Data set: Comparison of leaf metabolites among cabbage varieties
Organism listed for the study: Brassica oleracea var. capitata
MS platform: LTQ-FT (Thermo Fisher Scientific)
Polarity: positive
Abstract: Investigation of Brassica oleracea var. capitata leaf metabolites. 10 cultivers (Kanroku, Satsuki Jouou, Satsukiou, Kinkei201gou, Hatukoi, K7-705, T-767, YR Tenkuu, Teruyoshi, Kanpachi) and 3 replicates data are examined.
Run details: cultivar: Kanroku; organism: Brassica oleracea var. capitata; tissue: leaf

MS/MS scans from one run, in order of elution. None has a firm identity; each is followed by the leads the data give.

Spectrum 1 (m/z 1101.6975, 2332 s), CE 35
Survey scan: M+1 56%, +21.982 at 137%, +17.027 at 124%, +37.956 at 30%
339.2333 (5), 357.2261 (3), 391.3165 (3), 485.2593 (20), 486.3508 (10), 504.2435 (5), 514.3179 (3), 536.2798 (3), 598.4110 (3), 607.3290 (10), 632.4181 (4), 647.2289 (32), 665.3187 (100), 745.2092 (2), 833.6622 (3), 891.4559 (6, C45H63N8O11+), 892.4972 (6), 970.4725 (7), 988.3188 (4), 1043.5203 (18), 1073.4910 (4), 1083.6550 (29)
Call: C60H93N8O11+; most likely C60H92N8O11 as [M+H]+. No structure assigned. This scan alone may not settle the call.
Ranked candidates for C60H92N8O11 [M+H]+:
Aureobasidin A, CCC(C)C1NC(=O)C2CCCN2C(=O)C(Cc2ccccc2)N(C)C(=O)C(Cc2ccccc2)NC(=O)C(C(C)C)N(C)C(=O)C(C(C)CC)OC(=O)C(C(C)(C)O)N(C)C(=O)C(CC(C)C)NC(=O)C(C(C)C)N(C)C1=O, p=0.23
CCC(C)C1OC(=O)C(C(C)(C)O)N(C)C(=O)C(CC(C)C)NC(=O)C(C(C)C)N(C)C(=O)C(CC(C)C)NC(=O)C2CCCN2C(=O)C(Cc2ccccc2)N(C)C(=O)C(Cc2ccccc2)NC(=O)C(C(C)C)N(C)C1=O, p=0.04
other, p=0.73

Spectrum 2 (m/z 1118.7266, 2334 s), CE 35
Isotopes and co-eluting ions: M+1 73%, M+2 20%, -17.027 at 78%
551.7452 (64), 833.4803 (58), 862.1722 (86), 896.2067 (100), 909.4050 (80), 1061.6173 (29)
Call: Tentative composition C60H96N9O11+. Another ion of the same compound would help confirm this. Much of the strong signal is not assigned to this ion.

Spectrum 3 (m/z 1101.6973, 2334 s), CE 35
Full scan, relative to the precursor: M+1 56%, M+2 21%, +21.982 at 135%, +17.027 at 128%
339.1721 (6), 391.1821 (3), 485.2522 (16), 486.3161 (7), 504.2626 (5), 514.2651 (3), 536.2106 (2), 598.2928 (2), 607.2321 (11), 619.4569 (2), 632.2542 (3), 647.2330 (30, C33H35N4O10+), 665.2837 (100), 859.3800 (2), 873.4406 (2), 891.3647 (7), 892.3644 (5), 970.4469 (6), 988.4891 (5), 1043.3274 (22), 1073.3987 (2), 1083.5112 (33)
Call: Tentatively Aureobasidin A, CCC(C)C1NC(=O)C2CCCN2C(=O)C(Cc2ccccc2)N(C)C(=O)C(Cc2ccccc2)NC(=O)C(C(C)C)N(C)C(=O)C(C(C)CC)OC(=O)C(C(C)(C)O)N(C)C(=O)C(CC(C)C)NC(=O)C(C(C)C)N(C)C1=O or a related isomer (C60H92N8O11, [M+H]+).
Ranked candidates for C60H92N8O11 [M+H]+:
Aureobasidin A, CCC(C)C1NC(=O)C2CCCN2C(=O)C(Cc2ccccc2)N(C)C(=O)C(Cc2ccccc2)NC(=O)C(C(C)C)N(C)C(=O)C(C(C)CC)OC(=O)C(C(C)(C)O)N(C)C(=O)C(CC(C)C)NC(=O)C(C(C)C)N(C)C1=O, p=0.56
other, p=0.44

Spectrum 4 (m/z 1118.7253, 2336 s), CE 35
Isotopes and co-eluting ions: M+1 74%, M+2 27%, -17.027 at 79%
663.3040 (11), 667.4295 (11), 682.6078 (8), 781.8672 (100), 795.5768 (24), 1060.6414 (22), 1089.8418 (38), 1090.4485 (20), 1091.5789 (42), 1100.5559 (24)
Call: Tentative composition C60H96N9O11+. Another ion of the same compound would help confirm this. Much of the strong signal is not assigned to this ion.

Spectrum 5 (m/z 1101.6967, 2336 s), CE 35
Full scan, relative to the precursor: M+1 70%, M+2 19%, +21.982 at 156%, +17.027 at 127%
339.1268 (5), 357.1385 (2), 391.1471 (2), 485.2184 (17), 486.1323 (4), 504.2564 (4), 598.4865 (2), 607.3101 (10), 632.4065 (3), 647.2114 (29, C31H31N6O10+), 665.2188 (100, C31H33N6O11+), 745.3135 (3), 778.5306 (3), 859.4806 (2), 875.4945 (2), 891.3826 (7), 892.3380 (7), 970.4507 (5), 988.4866 (4), 1043.4281 (21), 1073.4636 (3), 1083.6110 (28)
Call: Tentatively Aureobasidin A, CCC(C)C1NC(=O)C2CCCN2C(=O)C(Cc2ccccc2)N(C)C(=O)C(Cc2ccccc2)NC(=O)C(C(C)C)N(C)C(=O)C(C(C)CC)OC(=O)C(C(C)(C)O)N(C)C(=O)C(CC(C)C)NC(=O)C(C(C)C)N(C)C1=O or a related isomer (C60H92N8O11, [M+H]+).
Ranked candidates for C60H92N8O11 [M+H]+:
Aureobasidin A, CCC(C)C1NC(=O)C2CCCN2C(=O)C(Cc2ccccc2)N(C)C(=O)C(Cc2ccccc2)NC(=O)C(C(C)C)N(C)C(=O)C(C(C)CC)OC(=O)C(C(C)(C)O)N(C)C(=O)C(CC(C)C)NC(=O)C(C(C)C)N(C)C1=O, p=0.56
other, p=0.44

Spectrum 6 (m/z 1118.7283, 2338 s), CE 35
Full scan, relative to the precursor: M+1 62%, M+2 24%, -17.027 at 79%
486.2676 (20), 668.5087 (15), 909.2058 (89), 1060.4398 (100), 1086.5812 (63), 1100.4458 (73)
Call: Tentative composition C60H96N9O11+. Another ion of the same compound would help confirm this. Much of the strong signal is not assigned to this ion.

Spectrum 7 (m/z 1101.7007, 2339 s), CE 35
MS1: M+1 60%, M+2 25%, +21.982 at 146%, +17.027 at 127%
339.2764 (7), 372.2194 (2), 391.4005 (2), 485.3229 (17), 486.3260 (6), 504.3372 (7), 514.2820 (3), 598.2617 (3), 607.3184 (9), 632.3684 (4), 647.3657 (26), 665.2549 (100, C32H37N6O10+), 745.2737 (3), 834.3105 (2), 859.3969 (2), 873.3690 (3), 891.3928 (8), 892.3546 (6), 970.5281 (4), 988.5452 (4), 1043.4771 (20), 1083.5112 (28)
Call: Tentatively Aureobasidin A, CCC(C)C1NC(=O)C2CCCN2C(=O)C(Cc2ccccc2)N(C)C(=O)C(Cc2ccccc2)NC(=O)C(C(C)C)N(C)C(=O)C(C(C)CC)OC(=O)C(C(C)(C)O)N(C)C(=O)C(CC(C)C)NC(=O)C(C(C)C)N(C)C1=O or a related isomer (C60H92N8O11, [M+H]+). This scan alone may not settle the call.
Ranked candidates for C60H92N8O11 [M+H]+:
Aureobasidin A, CCC(C)C1NC(=O)C2CCCN2C(=O)C(Cc2ccccc2)N(C)C(=O)C(Cc2ccccc2)NC(=O)C(C(C)C)N(C)C(=O)C(C(C)CC)OC(=O)C(C(C)(C)O)N(C)C(=O)C(CC(C)C)NC(=O)C(C(C)C)N(C)C1=O, p=0.52
CCC(C)C1OC(=O)C(C(C)(C)O)N(C)C(=O)C(CC(C)C)NC(=O)C(C(C)C)N(C)C(=O)C(CC(C)C)NC(=O)C2CCCN2C(=O)C(Cc2ccccc2)N(C)C(=O)C(Cc2ccccc2)NC(=O)C(C(C)C)N(C)C1=O, p=0.04
CCC(C)C1NC(=O)C2CCCN2C(=O)C(Cc2ccccc2)N(C)C(=O)C(Cc2ccccc2)NC(=O)C(C(C)C)N(C)C(=O)C(C(C)CC)OC(=O)C(C(O)CC)N(C)C(=O)C(CC(C)C)NC(=O)C(C(C)C)N(C)C1=O, p=0.03
other, p=0.41

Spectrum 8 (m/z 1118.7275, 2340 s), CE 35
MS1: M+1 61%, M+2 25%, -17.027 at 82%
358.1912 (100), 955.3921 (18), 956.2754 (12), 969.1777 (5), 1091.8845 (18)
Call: Tentative composition C60H96N9O11+. Another ion of the same compound would help confirm this.

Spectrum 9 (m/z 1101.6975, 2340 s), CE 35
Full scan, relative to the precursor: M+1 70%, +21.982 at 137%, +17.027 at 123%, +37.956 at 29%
339.2971 (6, C16H35N8+), 372.1193 (3), 391.2315 (3), 485.2657 (14), 486.2359 (10), 504.2838 (7), 514.2769 (3), 598.3269 (3), 607.3124 (9), 632.2256 (3), 647.3073 (28), 664.7261 (6), 665.3628 (100), 859.4565 (3), 873.5935 (3), 891.3395 (7), 892.3997 (5), 970.4792 (5), 988.5278 (3), 1043.4897 (19), 1073.5636 (3), 1083.5630 (25)
Call: Tentatively Aureobasidin A, CCC(C)C1NC(=O)C2CCCN2C(=O)C(Cc2ccccc2)N(C)C(=O)C(Cc2ccccc2)NC(=O)C(C(C)C)N(C)C(=O)C(C(C)CC)OC(=O)C(C(C)(C)O)N(C)C(=O)C(CC(C)C)NC(=O)C(C(C)C)N(C)C1=O or a related isomer (C60H92N8O11, [M+H]+). This scan alone may not settle the call.
Ranked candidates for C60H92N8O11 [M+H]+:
Aureobasidin A, CCC(C)C1NC(=O)C2CCCN2C(=O)C(Cc2ccccc2)N(C)C(=O)C(Cc2ccccc2)NC(=O)C(C(C)C)N(C)C(=O)C(C(C)CC)OC(=O)C(C(C)(C)O)N(C)C(=O)C(CC(C)C)NC(=O)C(C(C)C)N(C)C1=O, p=0.52
CCC(C)C1OC(=O)C(C(C)(C)O)N(C)C(=O)C(CC(C)C)NC(=O)C(C(C)C)N(C)C(=O)C(CC(C)C)NC(=O)C2CCCN2C(=O)C(Cc2ccccc2)N(C)C(=O)C(Cc2ccccc2)NC(=O)C(C(C)C)N(C)C1=O, p=0.04
CCC(C)C1NC(=O)C2CCCN2C(=O)C(Cc2ccccc2)N(C)C(=O)C(Cc2ccccc2)NC(=O)C(C(C)C)N(C)C(=O)C(C(C)CC)OC(=O)C(C(O)CC)N(C)C(=O)C(CC(C)C)NC(=O)C(C(C)C)N(C)C1=O, p=0.03
other, p=0.41

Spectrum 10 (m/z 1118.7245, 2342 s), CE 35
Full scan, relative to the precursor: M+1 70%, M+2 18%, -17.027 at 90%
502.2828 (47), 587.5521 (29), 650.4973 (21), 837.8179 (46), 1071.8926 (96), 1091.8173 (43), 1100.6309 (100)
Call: Tentative composition C60H96N9O11+. Another ion of the same compound would help confirm this. Much of the strong signal is not assigned to this ion.

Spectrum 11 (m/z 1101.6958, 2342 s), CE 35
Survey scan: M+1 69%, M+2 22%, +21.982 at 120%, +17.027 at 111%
339.1963 (6), 372.2284 (2), 391.2906 (3), 485.2397 (23), 486.1900 (8), 504.1724 (4), 514.3270 (3), 536.3661 (4), 598.4143 (4), 607.2448 (10), 632.3054 (4), 647.2220 (33), 665.2579 (100, C32H37N6O10+), 745.3010 (3), 834.3715 (4), 891.5645 (8), 892.3684 (6), 970.4315 (6), 988.5806 (5, C53H78N7O11+ (C7H15N lost)), 1043.4377 (18), 1073.2880 (3), 1083.5835 (35)
Call: Tentatively Aureobasidin A, CCC(C)C1NC(=O)C2CCCN2C(=O)C(Cc2ccccc2)N(C)C(=O)C(Cc2ccccc2)NC(=O)C(C(C)C)N(C)C(=O)C(C(C)CC)OC(=O)C(C(C)(C)O)N(C)C(=O)C(CC(C)C)NC(=O)C(C(C)C)N(C)C1=O or a related isomer (C60H92N8O11, [M+H]+).
Ranked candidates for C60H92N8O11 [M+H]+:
Aureobasidin A, CCC(C)C1NC(=O)C2CCCN2C(=O)C(Cc2ccccc2)N(C)C(=O)C(Cc2ccccc2)NC(=O)C(C(C)C)N(C)C(=O)C(C(C)CC)OC(=O)C(C(C)(C)O)N(C)C(=O)C(CC(C)C)NC(=O)C(C(C)C)N(C)C1=O, p=0.32
CCC(C)C1OC(=O)C(C(C)(C)O)N(C)C(=O)C(CC(C)C)NC(=O)C(C(C)C)N(C)C(=O)C(CC(C)C)NC(=O)C2CCCN2C(=O)C(Cc2ccccc2)N(C)C(=O)C(Cc2ccccc2)NC(=O)C(C(C)C)N(C)C1=O, p=0.04
other, p=0.64

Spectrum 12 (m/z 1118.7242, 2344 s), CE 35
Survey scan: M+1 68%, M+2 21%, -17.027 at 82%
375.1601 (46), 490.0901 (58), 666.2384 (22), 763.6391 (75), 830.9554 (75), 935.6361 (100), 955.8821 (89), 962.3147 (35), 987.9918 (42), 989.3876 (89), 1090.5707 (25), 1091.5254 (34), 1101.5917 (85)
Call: Tentative composition C60H96N9O11+. Another ion of the same compound would help confirm this. Much of the strong signal is not assigned to this ion.

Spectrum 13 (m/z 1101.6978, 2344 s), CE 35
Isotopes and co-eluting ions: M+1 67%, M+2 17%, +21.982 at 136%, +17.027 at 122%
339.2597 (6), 357.2071 (2), 372.1330 (2), 391.3572 (5), 485.2643 (20), 486.2279 (9), 504.2814 (4), 598.2763 (2), 607.3605 (11), 619.3595 (2), 632.3821 (3), 647.2267 (35), 665.2463 (100, C33H37N4O11+), 712.4980 (2), 745.2655 (3), 891.4050 (6), 892.3589 (7), 970.3943 (6), 988.2861 (3), 1043.4229 (17), 1073.6232 (4), 1083.5688 (37)
Call: Tentatively Aureobasidin A, CCC(C)C1NC(=O)C2CCCN2C(=O)C(Cc2ccccc2)N(C)C(=O)C(Cc2ccccc2)NC(=O)C(C(C)C)N(C)C(=O)C(C(C)CC)OC(=O)C(C(C)(C)O)N(C)C(=O)C(CC(C)C)NC(=O)C(C(C)C)N(C)C1=O or a related isomer (C60H92N8O11, [M+H]+). This scan alone may not settle the call.
Ranked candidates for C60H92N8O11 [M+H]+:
Aureobasidin A, CCC(C)C1NC(=O)C2CCCN2C(=O)C(Cc2ccccc2)N(C)C(=O)C(Cc2ccccc2)NC(=O)C(C(C)C)N(C)C(=O)C(C(C)CC)OC(=O)C(C(C)(C)O)N(C)C(=O)C(CC(C)C)NC(=O)C(C(C)C)N(C)C1=O, p=0.52
CCC(C)C1OC(=O)C(C(C)(C)O)N(C)C(=O)C(CC(C)C)NC(=O)C(C(C)C)N(C)C(=O)C(CC(C)C)NC(=O)C2CCCN2C(=O)C(Cc2ccccc2)N(C)C(=O)C(Cc2ccccc2)NC(=O)C(C(C)C)N(C)C1=O, p=0.04
CCC(C)C1NC(=O)C2CCCN2C(=O)C(Cc2ccccc2)N(C)C(=O)C(Cc2ccccc2)NC(=O)C(C(C)C)N(C)C(=O)C(C(C)CC)OC(=O)C(C(O)CC)N(C)C(=O)C(CC(C)C)NC(=O)C(C(C)C)N(C)C1=O, p=0.03
other, p=0.41

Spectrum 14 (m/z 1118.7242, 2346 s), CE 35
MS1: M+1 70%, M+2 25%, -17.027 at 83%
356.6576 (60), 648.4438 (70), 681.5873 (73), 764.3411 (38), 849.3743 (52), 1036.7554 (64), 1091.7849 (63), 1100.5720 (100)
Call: Tentative composition C60H96N9O11+. Another ion of the same compound would help confirm this. Much of the strong signal is not assigned to this ion.

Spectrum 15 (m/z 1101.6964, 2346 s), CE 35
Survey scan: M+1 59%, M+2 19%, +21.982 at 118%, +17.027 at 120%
339.2169 (7), 357.2910 (3), 391.3110 (4), 485.2119 (18), 486.1989 (9), 504.2756 (5), 514.2470 (3), 598.4324 (3), 607.2104 (13), 632.4028 (6), 647.3256 (31), 665.2604 (100, C32H37N6O10+), 712.5559 (2), 745.3542 (4), 778.3348 (3), 859.2115 (3), 891.4175 (10), 892.4282 (9), 970.4451 (8), 988.4546 (6), 1043.5012 (21), 1083.5725 (37)
Call: Tentatively Aureobasidin A, CCC(C)C1NC(=O)C2CCCN2C(=O)C(Cc2ccccc2)N(C)C(=O)C(Cc2ccccc2)NC(=O)C(C(C)C)N(C)C(=O)C(C(C)CC)OC(=O)C(C(C)(C)O)N(C)C(=O)C(CC(C)C)NC(=O)C(C(C)C)N(C)C1=O or a related isomer (C60H92N8O11, [M+H]+).
Ranked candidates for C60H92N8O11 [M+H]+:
Aureobasidin A, CCC(C)C1NC(=O)C2CCCN2C(=O)C(Cc2ccccc2)N(C)C(=O)C(Cc2ccccc2)NC(=O)C(C(C)C)N(C)C(=O)C(C(C)CC)OC(=O)C(C(C)(C)O)N(C)C(=O)C(CC(C)C)NC(=O)C(C(C)C)N(C)C1=O, p=0.56
other, p=0.44

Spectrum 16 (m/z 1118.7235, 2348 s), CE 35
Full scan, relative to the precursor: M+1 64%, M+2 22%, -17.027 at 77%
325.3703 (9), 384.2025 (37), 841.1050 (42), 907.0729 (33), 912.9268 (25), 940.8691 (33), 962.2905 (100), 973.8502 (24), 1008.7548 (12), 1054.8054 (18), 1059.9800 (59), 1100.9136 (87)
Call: Tentative composition C60H96N9O11+. Another ion of the same compound would help confirm this. Much of the strong signal is not assigned to this ion.

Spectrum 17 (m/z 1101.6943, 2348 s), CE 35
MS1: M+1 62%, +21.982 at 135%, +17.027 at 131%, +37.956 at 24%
339.2168 (5), 485.2816 (16), 486.2904 (9), 504.1893 (5), 514.1420 (3), 536.2478 (2), 598.3907 (3), 607.3051 (8), 632.4080 (2), 637.3126 (2), 647.3141 (30), 665.2186 (100, C31H33N6O11+), 745.2546 (4), 833.4359 (3), 859.3220 (2), 891.4669 (7, C45H63N8O11+), 892.3680 (5), 970.3982 (7), 988.4639 (4), 1043.4648 (22), 1073.7175 (2), 1083.5465 (37)
Call: Tentatively Aureobasidin A, CCC(C)C1NC(=O)C2CCCN2C(=O)C(Cc2ccccc2)N(C)C(=O)C(Cc2ccccc2)NC(=O)C(C(C)C)N(C)C(=O)C(C(C)CC)OC(=O)C(C(C)(C)O)N(C)C(=O)C(CC(C)C)NC(=O)C(C(C)C)N(C)C1=O or a related isomer (C60H92N8O11, [M+H]+). This scan alone may not settle the call.
Ranked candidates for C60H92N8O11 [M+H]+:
Aureobasidin A, CCC(C)C1NC(=O)C2CCCN2C(=O)C(Cc2ccccc2)N(C)C(=O)C(Cc2ccccc2)NC(=O)C(C(C)C)N(C)C(=O)C(C(C)CC)OC(=O)C(C(C)(C)O)N(C)C(=O)C(CC(C)C)NC(=O)C(C(C)C)N(C)C1=O, p=0.52
other, p=0.48

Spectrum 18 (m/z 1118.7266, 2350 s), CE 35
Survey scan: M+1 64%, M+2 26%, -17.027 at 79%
733.2120 (16), 892.2330 (36), 1089.6976 (100, C59H93N8O11+ (CH3N lost)), 1091.5645 (31)
Call: Tentative composition C60H96N9O11+. Another ion of the same compound would help confirm this.

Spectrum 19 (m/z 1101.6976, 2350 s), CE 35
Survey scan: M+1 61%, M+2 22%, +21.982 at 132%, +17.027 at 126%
339.1267 (5), 391.1372 (3), 485.2924 (12), 486.3216 (7), 504.3484 (4), 514.2889 (2), 536.4030 (2), 598.4457 (4), 607.2593 (12), 632.5165 (2), 646.7141 (2), 647.3702 (22), 665.2463 (100, C33H37N4O11+), 745.3668 (3), 834.4340 (2), 875.3835 (3), 891.3433 (6), 892.4333 (8), 970.4353 (5), 988.3201 (2), 1043.4275 (18), 1083.6578 (26)
Call: Tentatively Aureobasidin A, CCC(C)C1NC(=O)C2CCCN2C(=O)C(Cc2ccccc2)N(C)C(=O)C(Cc2ccccc2)NC(=O)C(C(C)C)N(C)C(=O)C(C(C)CC)OC(=O)C(C(C)(C)O)N(C)C(=O)C(CC(C)C)NC(=O)C(C(C)C)N(C)C1=O or a related isomer (C60H92N8O11, [M+H]+). This scan alone may not settle the call.
Ranked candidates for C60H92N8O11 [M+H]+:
Aureobasidin A, CCC(C)C1NC(=O)C2CCCN2C(=O)C(Cc2ccccc2)N(C)C(=O)C(Cc2ccccc2)NC(=O)C(C(C)C)N(C)C(=O)C(C(C)CC)OC(=O)C(C(C)(C)O)N(C)C(=O)C(CC(C)C)NC(=O)C(C(C)C)N(C)C1=O, p=0.52
other, p=0.48

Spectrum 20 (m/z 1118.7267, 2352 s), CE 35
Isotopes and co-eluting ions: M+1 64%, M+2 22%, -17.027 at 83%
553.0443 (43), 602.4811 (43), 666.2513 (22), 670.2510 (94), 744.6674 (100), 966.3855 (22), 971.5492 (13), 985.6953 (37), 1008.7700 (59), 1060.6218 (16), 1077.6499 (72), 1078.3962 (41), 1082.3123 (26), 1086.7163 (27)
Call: Tentative composition C60H96N9O11+. Another ion of the same compound would help confirm this. Much of the strong signal is not assigned to this ion.

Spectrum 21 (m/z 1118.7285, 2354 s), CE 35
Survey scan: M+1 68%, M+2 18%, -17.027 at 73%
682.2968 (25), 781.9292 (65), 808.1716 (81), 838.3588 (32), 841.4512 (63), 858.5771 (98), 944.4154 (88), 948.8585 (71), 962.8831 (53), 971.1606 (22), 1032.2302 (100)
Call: Tentative composition C60H96N9O11+. Another ion of the same compound would help confirm this. Much of the strong signal is not assigned to this ion.

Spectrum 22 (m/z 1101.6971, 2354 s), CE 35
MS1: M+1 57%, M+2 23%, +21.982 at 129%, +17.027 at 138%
339.2366 (6), 372.2152 (2), 391.1889 (3), 485.3357 (20), 486.3467 (7), 504.3169 (5), 514.3094 (2), 598.4846 (3), 607.2823 (7), 619.3293 (2), 632.2635 (5), 647.2468 (33), 665.2518 (100), 859.3590 (2), 891.4585 (6, C45H63N8O11+), 892.3143 (5), 970.4065 (5), 988.5691 (4), 1042.8789 (2), 1043.5118 (19), 1073.3917 (2), 1083.6272 (32)
Call: Tentatively Aureobasidin A, CCC(C)C1NC(=O)C2CCCN2C(=O)C(Cc2ccccc2)N(C)C(=O)C(Cc2ccccc2)NC(=O)C(C(C)C)N(C)C(=O)C(C(C)CC)OC(=O)C(C(C)(C)O)N(C)C(=O)C(CC(C)C)NC(=O)C(C(C)C)N(C)C1=O or a related isomer (C60H92N8O11, [M+H]+). This scan alone may not settle the call.
Ranked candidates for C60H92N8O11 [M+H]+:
Aureobasidin A, CCC(C)C1NC(=O)C2CCCN2C(=O)C(Cc2ccccc2)N(C)C(=O)C(Cc2ccccc2)NC(=O)C(C(C)C)N(C)C(=O)C(C(C)CC)OC(=O)C(C(C)(C)O)N(C)C(=O)C(CC(C)C)NC(=O)C(C(C)C)N(C)C1=O, p=0.52
CCC(C)C1OC(=O)C(C(C)(C)O)N(C)C(=O)C(CC(C)C)NC(=O)C(C(C)C)N(C)C(=O)C(CC(C)C)NC(=O)C2CCCN2C(=O)C(Cc2ccccc2)N(C)C(=O)C(Cc2ccccc2)NC(=O)C(C(C)C)N(C)C1=O, p=0.03
other, p=0.45
